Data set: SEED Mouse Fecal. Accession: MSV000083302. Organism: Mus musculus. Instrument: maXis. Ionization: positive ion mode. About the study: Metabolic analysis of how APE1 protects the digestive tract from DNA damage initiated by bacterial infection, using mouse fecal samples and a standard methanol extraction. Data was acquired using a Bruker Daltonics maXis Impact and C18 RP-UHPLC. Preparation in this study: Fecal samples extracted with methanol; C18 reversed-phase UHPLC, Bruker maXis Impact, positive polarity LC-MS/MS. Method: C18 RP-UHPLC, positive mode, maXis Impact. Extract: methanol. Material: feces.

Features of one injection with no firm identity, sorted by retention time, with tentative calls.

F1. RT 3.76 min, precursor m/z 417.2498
S [50-100%] at m/z 127.0864 [C6H11N2O+], 159.0915 [C10H11N2+].
M [15-50%] at m/z 132.0807 [C9H10N+], 187.0866 [C11H11N2O+], 258.1591 [C15H20N3O+], 301.1550 [C17H21N2O3+].
W [0-15%] at m/z 86.0967 [C5H12N+], 99.0918 [C5H11N2+], 100.0761 [C5H10NO+], 130.0654 [C9H8N+], 144.0802 [C10H10N+], 160.0944, 170.0595 [C11H8NO+], 213.1387 [C14H17N2+], 259.1630, 286.1552, 302.1575, 318.1814 [C17H24N3O3+ (loss of C5H9NO)].
Annotation: Ion C22H33N4O4+, likely [M+H]+ of C22H32N4O4; structure open. Class: Polypeptides. Confidence 0.99.
Structure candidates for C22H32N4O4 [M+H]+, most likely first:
- 0.08 CC(C)CC(NC(=O)C(Cc1c[nH]c2ccccc12)NC(=O)C(N)C(C)C)C(=O)O
- 0.05 CCC(C)C(NC(=O)C(Cc1c[nH]c2ccccc12)NC(=O)C(N)C(C)C)C(=O)O
- 0.87 other

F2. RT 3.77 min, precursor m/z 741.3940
S [50-100%] at m/z 284.1403, 371.1712, 557.2725.
M [15-50%] at m/z 187.1084 [C8H15N2O3+], 256.1425 [C15H18N3O+], 274.1398, 353.1609, 372.1768, 442.2084, 555.2944, 556.2955, 558.2755.
W [0-15%] at m/z 185.0921 [C8H13N2O3+], 242.1136, 254.1167, 282.1841 [C19H24NO+], 285.1425, 741.3929 [C36H53N8O9+ precursor].
Annotation: Ion C36H53N8O9+, likely [M+H]+ of C36H52N8O9; structure open. Class: Polypeptides. A better scan would help confirm this. Confidence 0.81.

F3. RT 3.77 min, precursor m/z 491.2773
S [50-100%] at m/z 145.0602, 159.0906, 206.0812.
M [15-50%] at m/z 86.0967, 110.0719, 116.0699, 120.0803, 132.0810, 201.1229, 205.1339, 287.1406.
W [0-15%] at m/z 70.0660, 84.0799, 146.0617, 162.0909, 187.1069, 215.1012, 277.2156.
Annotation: Low-mass fragments fit 116.0699 C5H10NO2+, 86.0967 C5H12N+, 84.0799 C5H10N+, 70.0660 C4H8N+. Formula: undetermined. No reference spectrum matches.

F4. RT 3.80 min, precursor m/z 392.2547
S [50-100%] at m/z 86.0965 [C5H12N+], 120.0806 [C8H10N+].
M [15-50%] at m/z 199.1798 [C11H23N2O+], 233.1656 [C14H21N2O+], 279.1714.
W [0-15%] at m/z 93.0708, 121.0849, 147.0806 [C10H11O+], 147.1168 [C11H15+], 159.0840, 166.0870 [C9H12NO2+], 215.1075, 227.1771, 271.1734, 280.1713, 342.2432, 359.2705, 377.2785.
Annotation: Tentatively Leu-Ile-Phe, CCC(C)C(NC(=O)C(N)CC(C)C)C(=O)NC(Cc1ccccc1)C(=O)O or a related isomer (C21H33N3O4, [M+H]+). Confidence 0.52.
Structure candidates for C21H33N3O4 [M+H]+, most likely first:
- 0.23 Leu-Leu-Phe, CC(C)CC(N)C(=O)NC(CC(C)C)C(=O)NC(Cc1ccccc1)C(=O)O
- 0.04 Ile-Leu-Phe, CCC(C)C(N)C(=O)NC(CC(C)C)C(=O)NC(Cc1ccccc1)C(=O)O
- 0.03 Leu-Ile-Phe, CCC(C)C(NC(=O)C(N)CC(C)C)C(=O)NC(Cc1ccccc1)C(=O)O
- 0.70 other

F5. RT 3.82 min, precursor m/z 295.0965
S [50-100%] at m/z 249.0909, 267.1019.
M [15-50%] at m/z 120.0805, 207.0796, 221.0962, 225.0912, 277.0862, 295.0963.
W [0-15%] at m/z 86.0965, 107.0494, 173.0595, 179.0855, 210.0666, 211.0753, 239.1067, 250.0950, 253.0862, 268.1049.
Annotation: Neutral losses: H2O to 277.0862, CO to 267.1019, CH2O2 to 249.0909, C2H2O3 to 221.0962. Low-mass fragments fit 86.0965 C5H12N+. Tentative formulas, best first: C10H19N2O6S+, score 0.21. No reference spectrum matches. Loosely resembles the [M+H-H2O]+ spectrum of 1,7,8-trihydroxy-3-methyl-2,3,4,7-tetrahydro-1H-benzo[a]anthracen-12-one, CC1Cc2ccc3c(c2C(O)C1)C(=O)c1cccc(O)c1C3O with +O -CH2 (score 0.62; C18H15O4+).

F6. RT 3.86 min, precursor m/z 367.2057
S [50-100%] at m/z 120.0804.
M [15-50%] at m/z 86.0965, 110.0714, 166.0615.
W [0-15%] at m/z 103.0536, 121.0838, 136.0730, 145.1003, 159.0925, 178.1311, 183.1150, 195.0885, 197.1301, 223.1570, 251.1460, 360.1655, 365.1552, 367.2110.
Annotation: Low-mass fragments fit 86.0965 C5H12N+. Tentative formulas, best first: C15H31N2O8+, score 0.09. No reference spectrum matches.

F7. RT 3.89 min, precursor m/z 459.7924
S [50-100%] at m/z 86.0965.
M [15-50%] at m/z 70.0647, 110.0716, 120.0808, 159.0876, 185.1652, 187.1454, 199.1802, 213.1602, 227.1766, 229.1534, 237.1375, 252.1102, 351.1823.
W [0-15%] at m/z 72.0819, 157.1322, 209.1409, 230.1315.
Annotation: Low-mass fragments fit 120.0808 C8H10N+, 86.0965 C5H12N+, 72.0819 C4H10N+, 70.0647 C4H8N+. Formula: undetermined. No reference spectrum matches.

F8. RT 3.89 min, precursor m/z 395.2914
S [50-100%] at m/z 120.0804 [C8H10N+], 377.2801 [C22H37N2O3+ (loss of H2O)].
M [15-50%] at m/z 86.0960 [C5H12N+], 121.0842, 121.1001 [C9H13+], 147.0816 [C10H11O+], 163.0762 [C10H11O2+], 175.0751 [C11H11O2+], 187.1122 [C13H15O+], 215.1060 [C14H15O2+], 233.1639 [C14H21N2O+], 243.1727, 342.2428 [C22H32NO2+ (loss of 2 H2O + NH3)], 359.2697 [C22H35N2O2+ (loss of 2 H2O)], 378.2854.
W [0-15%] at m/z 93.0703 [C7H9+], 110.0704, 171.1155 [C13H15+].
Annotation: Best ion formula, uncertain: C22H39N2O4+. A better scan would help confirm this. Confidence 0.77.
